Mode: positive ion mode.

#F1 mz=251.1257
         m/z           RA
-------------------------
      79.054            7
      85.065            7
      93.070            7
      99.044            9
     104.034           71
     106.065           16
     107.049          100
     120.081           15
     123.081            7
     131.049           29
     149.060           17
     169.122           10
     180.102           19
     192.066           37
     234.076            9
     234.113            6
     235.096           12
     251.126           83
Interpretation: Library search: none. Formula: undetermined. By mass alone: 169.122 C10H17O2+, 123.081 C8H11O+, 120.081 C8H10N+, 106.065 C7H8N+, 104.034 C3H6NO3+, 99.044 C5H7O2+, 93.070 C7H9+, 85.065 C5H9O+, 79.054 C6H7+. Elutes at 2.4 min.

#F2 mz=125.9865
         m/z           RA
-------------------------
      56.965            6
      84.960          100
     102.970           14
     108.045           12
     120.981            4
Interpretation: Likely calcium adduct ion: CaC3H4NO2+. Elutes at 2.6 min.

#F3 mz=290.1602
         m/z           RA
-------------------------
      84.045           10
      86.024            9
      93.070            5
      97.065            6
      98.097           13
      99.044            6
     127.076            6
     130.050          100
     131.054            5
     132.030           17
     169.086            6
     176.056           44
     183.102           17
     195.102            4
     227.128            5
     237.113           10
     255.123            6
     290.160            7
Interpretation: Likely formula C13H23NO6 ([M+H]+, ion C13H24NO6+). Class: Carboxylic acids and derivatives. Elutes at 2.4 min.
Assigned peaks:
84.045 = C4H6NO+
86.024 = C3H4NO2+
93.070 = C7H9+
97.065 = C6H9O+
98.097 = C6H12N+
99.044 = C5H7O2+
127.076 = C7H11O2+
130.050 = C5H8NO3+
132.030 = C4H6NO4+
169.086 = C9H13O3+
176.056 = C6H10NO5+
183.102 = C10H15O3+
195.102 = C11H15O3+ (loss of C2H9NO3)
227.128 = C12H19O4+ (loss of CH5NO2)
237.113 = C13H17O4+ (loss of 2 H2O + NH3)
255.123 = C13H19O5+ (loss of H2O + NH3)
290.160 = precursor

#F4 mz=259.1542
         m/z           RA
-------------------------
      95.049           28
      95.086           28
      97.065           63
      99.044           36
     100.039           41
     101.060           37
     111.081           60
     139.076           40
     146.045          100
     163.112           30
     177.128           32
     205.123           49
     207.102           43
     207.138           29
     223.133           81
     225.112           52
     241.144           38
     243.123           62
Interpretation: The ion is C13H23O5+. Elutes at 2.4 min.
Assigned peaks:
95.049 = C6H7O+
95.086 = C7H11+
97.065 = C6H9O+
99.044 = C5H7O2+
101.060 = C5H9O2+
111.081 = C7H11O+
139.076 = C8H11O2+
163.112 = C11H15O+ (loss of C2H8O4)
177.128 = C12H17O+ (loss of CH6O4)
205.123 = C13H17O2+ (loss of 3 H2O)
207.102 = C12H15O3+ (loss of CH8O2)
223.133 = C13H19O3+ (loss of 2 H2O)
225.112 = C12H17O4+ (loss of CH6O)
241.144 = C13H21O4+ (loss of H2O)
243.123 = C12H19O5+ (loss of CH4)

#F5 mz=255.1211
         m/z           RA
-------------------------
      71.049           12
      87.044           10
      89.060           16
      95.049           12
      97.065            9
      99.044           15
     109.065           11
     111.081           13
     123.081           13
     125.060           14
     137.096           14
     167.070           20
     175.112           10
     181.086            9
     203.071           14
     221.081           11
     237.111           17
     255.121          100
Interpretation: Best ion formula, uncertain: C11H20NaO5+. This spectrum alone may not be enough to confirm it. Elutes at 2.4 min.
Assigned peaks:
71.049 = C4H7O+
87.044 = C4H7O2+
89.060 = C4H9O2+
95.049 = C6H7O+
97.065 = C6H9O+
99.044 = C5H7O2+
109.065 = C7H9O+
111.081 = C7H11O+
123.081 = C8H11O+
125.060 = C7H9O2+
137.096 = C9H13O+
167.070 = C9H11O3+ (loss of C2H9NaO2)
181.086 = C10H13O3+ (loss of CH7NaO2)
255.121 = precursor

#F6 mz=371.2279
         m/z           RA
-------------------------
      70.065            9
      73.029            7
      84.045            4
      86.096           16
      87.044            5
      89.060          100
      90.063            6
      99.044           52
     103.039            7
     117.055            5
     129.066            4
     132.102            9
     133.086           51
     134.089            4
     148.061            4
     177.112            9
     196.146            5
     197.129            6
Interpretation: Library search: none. Formula: undetermined. By mass alone: 133.086 C6H13O3+, 132.102 C6H14NO2+, 117.055 C5H9O3+, 103.039 C4H7O3+, 99.044 C5H7O2+, 89.060 C4H9O2+, 86.096 C5H12N+, 73.029 C3H5O2+, 70.065 C4H8N+. Elutes at 2.4 min.

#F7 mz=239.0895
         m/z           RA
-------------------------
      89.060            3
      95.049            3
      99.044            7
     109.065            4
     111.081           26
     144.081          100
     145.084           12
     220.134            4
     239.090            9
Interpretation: Best ion formula, uncertain: C10H16NaO5+. Another ion of the same compound would help confirm this. Much of the strong signal is not assigned to this ion. Elutes at 2.6 min.

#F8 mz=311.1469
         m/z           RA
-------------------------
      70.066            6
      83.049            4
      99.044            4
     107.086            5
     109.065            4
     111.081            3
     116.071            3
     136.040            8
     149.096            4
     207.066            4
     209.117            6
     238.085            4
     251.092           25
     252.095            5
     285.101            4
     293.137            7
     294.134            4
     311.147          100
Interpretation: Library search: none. Formula: undetermined. Mass differences fit H2O to 293.137. By mass alone: 149.096 C10H13O+, 116.071 C5H10NO2+, 111.081 C7H11O+, 109.065 C7H9O+, 107.086 C8H11+, 99.044 C5H7O2+, 83.049 C5H7O+, 70.066 C4H8N+. Elutes at 2.4 min.

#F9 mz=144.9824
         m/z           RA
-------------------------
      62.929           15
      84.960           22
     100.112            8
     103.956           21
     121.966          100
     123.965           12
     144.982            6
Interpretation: Likely inorganic or metal-containing ion. Elutes at 2.4 min.

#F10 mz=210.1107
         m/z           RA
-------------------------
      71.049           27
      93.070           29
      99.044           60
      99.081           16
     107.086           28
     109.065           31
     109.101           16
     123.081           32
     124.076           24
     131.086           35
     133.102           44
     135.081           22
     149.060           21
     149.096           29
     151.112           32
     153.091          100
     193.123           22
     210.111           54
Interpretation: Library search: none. Formula: undetermined. By mass alone: 123.081 C8H11O+, 109.101 C8H13+, 109.065 C7H9O+, 107.086 C8H11+, 99.081 C6H11O+, 99.044 C5H7O2+, 93.070 C7H9+, 71.049 C4H7O+. Elutes at 2.5 min.

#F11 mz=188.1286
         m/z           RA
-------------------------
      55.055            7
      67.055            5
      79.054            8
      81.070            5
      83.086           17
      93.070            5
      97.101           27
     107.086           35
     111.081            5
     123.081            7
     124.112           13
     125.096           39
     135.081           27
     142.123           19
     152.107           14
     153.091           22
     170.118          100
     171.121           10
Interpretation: Tentatively 9-amino-9-oxononanoic acid, NC(=O)CCCCCCCC(=O)O (C9H17NO3, [M+H]+). Elutes at 2.5 min.
Assigned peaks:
55.055 = C4H7+
67.055 = C5H7+
79.054 = C6H7+
81.070 = C6H9+
83.086 = C6H11+
93.070 = C7H9+ (loss of C2H9NO3)
97.101 = C7H13+ (loss of C2H5NO3)
107.086 = C8H11+ (loss of CH7NO3)
111.081 = C7H11O+ (loss of C2H7NO2)
123.081 = C8H11O+ (loss of CH7NO2)
124.112 = C8H14N+ (loss of CH2O2 + H2O)
125.096 = C8H13O+ (loss of CH5NO2)
135.081 = C9H11O+ (loss of 2 H2O + NH3)
142.123 = C8H16NO+ (loss of CH2O2)
152.107 = C9H14NO+ (loss of 2 H2O)
153.091 = C9H13O2+ (loss of H2O + NH3)
170.118 = C9H16NO2+ (loss of H2O)
Possible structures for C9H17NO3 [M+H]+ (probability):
9-amino-9-oxononanoic acid, NC(=O)CCCCCCCC(=O)O 0.52
8-amino-7-oxononanoic acid, CC(N)C(=O)CCCCCC(=O)O 0.07
8-amino-2-methyl-8-oxooctanoic acid, CC(CCCCCC(N)=O)C(=O)O 0.05
not listed 0.36

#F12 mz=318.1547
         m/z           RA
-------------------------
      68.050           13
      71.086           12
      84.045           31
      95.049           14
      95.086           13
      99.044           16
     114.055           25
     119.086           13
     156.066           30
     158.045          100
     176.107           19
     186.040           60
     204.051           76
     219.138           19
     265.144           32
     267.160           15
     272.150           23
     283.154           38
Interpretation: Best ion formula, uncertain: C14H24NO7+. Elutes at 2.4 min.
Assigned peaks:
68.050 = C4H6N+
71.086 = C5H11+
84.045 = C4H6NO+
95.049 = C6H7O+
95.086 = C7H11+
99.044 = C5H7O2+
114.055 = C5H8NO2+
119.086 = C9H11+
156.066 = C7H10NO3+
158.045 = C6H8NO4+
176.107 = C11H14NO+
186.040 = C7H8NO5+
204.051 = C7H10NO6+
272.150 = C13H22NO5+ (loss of CH2O2)

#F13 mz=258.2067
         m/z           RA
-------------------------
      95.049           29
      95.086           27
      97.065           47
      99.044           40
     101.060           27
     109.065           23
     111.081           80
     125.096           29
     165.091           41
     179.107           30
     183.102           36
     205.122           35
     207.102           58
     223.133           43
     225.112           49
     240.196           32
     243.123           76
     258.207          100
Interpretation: Likely formula C14H27NO3 ([M+H]+, ion C14H28NO3+). Elutes at 2.6 min.
Assigned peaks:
95.049 = C6H7O+
95.086 = C7H11+
97.065 = C6H9O+
99.044 = C5H7O2+
101.060 = C5H9O2+
109.065 = C7H9O+
111.081 = C7H11O+
125.096 = C8H13O+
240.196 = C14H26NO2+ (loss of H2O)
258.207 = precursor
Possible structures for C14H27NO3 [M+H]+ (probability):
CC1NC(CCCCCCCC(=O)O)CCC1O 0.12
not listed 0.88

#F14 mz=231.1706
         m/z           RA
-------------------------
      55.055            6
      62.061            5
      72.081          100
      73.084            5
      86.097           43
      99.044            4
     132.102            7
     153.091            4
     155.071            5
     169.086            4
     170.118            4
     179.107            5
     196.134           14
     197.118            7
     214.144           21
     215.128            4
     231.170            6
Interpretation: Likely formula C11H22N2O3 ([M+H]+, ion C11H23N2O3+). Class: Carboxylic acids and derivatives. Elutes at 2.6 min.
Assigned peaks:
55.055 = C4H7+
62.061 = C2H8NO+
72.081 = C4H10N+
86.097 = C5H12N+
99.044 = C5H7O2+
132.102 = C6H14NO2+ (loss of C5H9NO)
153.091 = C9H13O2+ (loss of C2H10N2O)
196.134 = C11H18NO2+ (loss of H2O + NH3)
214.144 = C11H20NO3+ (loss of NH3)
231.170 = precursor
Possible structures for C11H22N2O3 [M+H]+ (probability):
Valylleucine, CC(C)CC(NC(=O)C(N)C(C)C)C(=O)O 0.17
ValylIsoleucine, CCC(C)C(NC(=O)C(N)C(C)C)C(=O)O 0.11
not listed 0.72

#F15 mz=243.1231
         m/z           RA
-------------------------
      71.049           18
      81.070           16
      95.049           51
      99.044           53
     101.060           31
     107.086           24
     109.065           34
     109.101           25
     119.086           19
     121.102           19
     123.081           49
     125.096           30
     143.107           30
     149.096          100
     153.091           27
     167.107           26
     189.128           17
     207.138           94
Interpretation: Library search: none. Formula: undetermined. Mass differences fit C6H10O5 to 81.070. By mass alone: 149.096 C10H13O+, 143.107 C8H15O2+, 125.096 C8H13O+, 123.081 C8H11O+, 121.102 C9H13+, 119.086 C9H11+, 109.101 C8H13+, 109.065 C7H9O+, 107.086 C8H11+, 101.060 C5H9O2+, 99.044 C5H7O2+, 95.049 C6H7O+, 81.070 C6H9+, 71.049 C4H7O+. Elutes at 2.5 min.

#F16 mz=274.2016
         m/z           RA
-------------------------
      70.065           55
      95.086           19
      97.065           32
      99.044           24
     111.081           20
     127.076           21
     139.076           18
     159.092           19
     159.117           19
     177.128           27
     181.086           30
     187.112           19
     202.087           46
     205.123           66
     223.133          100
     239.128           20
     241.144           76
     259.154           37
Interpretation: Best ion formula, uncertain: C14H28NO4+. A better scan would help confirm this. Much of the strong signal is not assigned to this ion. Elutes at 2.5 min.

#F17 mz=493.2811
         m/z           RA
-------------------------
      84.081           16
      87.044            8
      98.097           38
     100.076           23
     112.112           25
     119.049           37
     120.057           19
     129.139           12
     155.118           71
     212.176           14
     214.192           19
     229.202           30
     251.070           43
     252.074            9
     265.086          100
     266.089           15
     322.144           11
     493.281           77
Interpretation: [M+H]+ of C28H36N4O4; a weak lead is O=C1C2c3cc(ccc3OC2c2ccc(O)cc2)C2CC(O)=NCCCN1CCCCNCCCN2 or something close to it. Elutes at 2.6 min.
Assigned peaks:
84.081 = C5H10N+
87.044 = C4H7O2+
98.097 = C6H12N+
100.076 = C5H10NO+
112.112 = C7H14N+
119.049 = C8H7O+
120.057 = C8H8O+•
129.139 = C7H17N2+
155.118 = C8H15N2O+
212.176 = C11H22N3O+
214.192 = C11H24N3O+
229.202 = C11H25N4O+
251.070 = C16H11O3+
265.086 = C17H13O3+
322.144 = C20H20NO3+
493.281 = precursor
Possible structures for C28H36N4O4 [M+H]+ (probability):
O=C1C2c3cc(ccc3OC2c2ccc(O)cc2)C2CC(O)=NCCCN1CCCCNCCCN2 0.35
O=C1CC2NCCCNCCCCN(CCCN1)C(=O)C=Cc1ccc(O)c(c1)Oc1ccc2cc1 0.12
O=C1CC2NCCCNCCCCN(CCCN1)C(=O)C1c3c(cccc32)OC1c1ccc(O)cc1 0.11
O=C1CC2NCCCCNCCCN(CCCN1)C(=O)C1c3cc2ccc3OC1c1ccc(O)cc1 0.06
not listed 0.36

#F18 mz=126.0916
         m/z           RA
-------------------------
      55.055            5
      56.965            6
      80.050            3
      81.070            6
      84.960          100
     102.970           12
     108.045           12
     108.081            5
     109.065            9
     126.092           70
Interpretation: The ion is C7H12NO+. Much of the strong signal is not assigned to this ion. Elutes at 2.4 min.

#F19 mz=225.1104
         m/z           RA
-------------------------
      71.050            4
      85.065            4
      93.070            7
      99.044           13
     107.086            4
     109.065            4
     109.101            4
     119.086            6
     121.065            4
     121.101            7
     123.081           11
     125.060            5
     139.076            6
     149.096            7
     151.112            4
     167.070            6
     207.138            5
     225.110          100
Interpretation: Best ion formula, uncertain: C10H18NaO4+. This spectrum alone may not be enough to confirm it. Elutes at 2.5 min.
Assigned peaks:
71.050 = C4H7O+
85.065 = C5H9O+
93.070 = C7H9+
99.044 = C5H7O2+
107.086 = C8H11+
109.065 = C7H9O+
109.101 = C8H13+
119.086 = C9H11+
121.065 = C8H9O+
121.101 = C9H13+
123.081 = C8H11O+
125.060 = C7H9O2+
139.076 = C8H11O2+ (loss of C2H7NaO2)
149.096 = C10H13O+ (loss of H5NaO3)
151.112 = C10H15O+ (loss of H3NaO3)
225.110 = precursor

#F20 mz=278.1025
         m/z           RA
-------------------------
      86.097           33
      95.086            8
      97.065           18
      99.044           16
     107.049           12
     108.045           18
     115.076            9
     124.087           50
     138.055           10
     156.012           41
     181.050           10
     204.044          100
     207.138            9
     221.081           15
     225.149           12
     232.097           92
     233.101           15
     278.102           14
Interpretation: Best ion formula, uncertain: C14H16NO5+. Elutes at 2.6 min.

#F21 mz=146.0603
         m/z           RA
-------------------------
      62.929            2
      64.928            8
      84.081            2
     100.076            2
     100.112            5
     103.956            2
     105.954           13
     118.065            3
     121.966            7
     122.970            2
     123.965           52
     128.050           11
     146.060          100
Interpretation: Best ion formula, uncertain: C9H8NO+. Elutes at 2.5 min.

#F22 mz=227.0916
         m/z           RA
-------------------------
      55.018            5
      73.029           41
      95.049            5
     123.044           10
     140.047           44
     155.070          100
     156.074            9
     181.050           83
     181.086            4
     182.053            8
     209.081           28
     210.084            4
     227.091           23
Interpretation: [M+H]+ of C11H14O5, probably COc1cc(C(=O)CCO)cc(OC)c1O. Class: Organooxygen compounds. Elutes at 2.4 min.
Assigned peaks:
55.018 = C3H3O+
73.029 = C3H5O2+
95.049 = C6H7O+
123.044 = C7H7O2+
140.047 = C7H8O3+•
155.070 = C8H11O3+ (loss of C3H4O2)
181.050 = C9H9O4+ (loss of C2H6O)
181.086 = C10H13O3+ (loss of CH2O2)
209.081 = C11H13O4+ (loss of H2O)
227.091 = precursor
Possible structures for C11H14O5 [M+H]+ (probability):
COc1cc(C(=O)CCO)cc(OC)c1O 0.73
not listed 0.27

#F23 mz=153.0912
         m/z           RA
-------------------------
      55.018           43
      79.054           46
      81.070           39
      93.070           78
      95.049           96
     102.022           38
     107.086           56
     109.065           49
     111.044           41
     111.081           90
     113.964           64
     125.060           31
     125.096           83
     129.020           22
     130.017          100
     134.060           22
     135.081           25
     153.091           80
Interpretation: Likely formula C9H12O2 ([M+H]+, ion C9H13O2+). Elutes at 2.6 min.
Assigned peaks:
55.018 = C3H3O+ (loss of C6H10O)
79.054 = C6H7+ (loss of C3H6O2)
81.070 = C6H9+ (loss of C3H4O2)
93.070 = C7H9+ (loss of C2H4O2)
95.049 = C6H7O+ (loss of C3H6O)
107.086 = C8H11+ (loss of CH2O2)
109.065 = C7H9O+ (loss of C2H4O)
111.044 = C6H7O2+ (loss of C3H6)
111.081 = C7H11O+ (loss of C2H2O)
125.060 = C7H9O2+ (loss of C2H4)
125.096 = C8H13O+ (loss of CO)
135.081 = C9H11O+ (loss of H2O)
153.091 = precursor

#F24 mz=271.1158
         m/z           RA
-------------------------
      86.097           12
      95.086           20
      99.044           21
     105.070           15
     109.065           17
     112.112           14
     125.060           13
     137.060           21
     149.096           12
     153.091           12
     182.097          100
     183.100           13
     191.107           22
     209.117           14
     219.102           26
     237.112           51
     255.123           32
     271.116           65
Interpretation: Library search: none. Formula: undetermined. By mass alone: 112.112 C7H14N+, 109.065 C7H9O+, 105.070 C8H9+, 99.044 C5H7O2+, 95.086 C7H11+, 86.097 C5H12N+. Elutes at 2.5 min.

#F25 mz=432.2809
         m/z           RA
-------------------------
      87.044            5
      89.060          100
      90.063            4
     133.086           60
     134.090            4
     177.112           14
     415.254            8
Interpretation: [M+NH4]+ of C18H38O10, probably Nonaethylene glycol, OCCOCCOCCOCCOCCOCCOCCOCCOCCO. Class: Organooxygen compounds. Elutes at 2.5 min.
Assigned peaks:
87.044 = C4H7O2+
89.060 = C4H9O2+
133.086 = C6H13O3+
177.112 = C8H17O4+
415.254 = C18H39O10+ (loss of NH3)
Possible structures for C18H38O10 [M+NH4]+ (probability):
Nonaethylene glycol, OCCOCCOCCOCCOCCOCCOCCOCCOCCO 0.88
not listed 0.12

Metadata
Organism or sample type: Homo sapiens
Acquired on: Q Exactive
Study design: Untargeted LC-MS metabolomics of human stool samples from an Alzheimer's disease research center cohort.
This injection: material: stool
Dataset: U19 Stanford ADRC Samples
Repository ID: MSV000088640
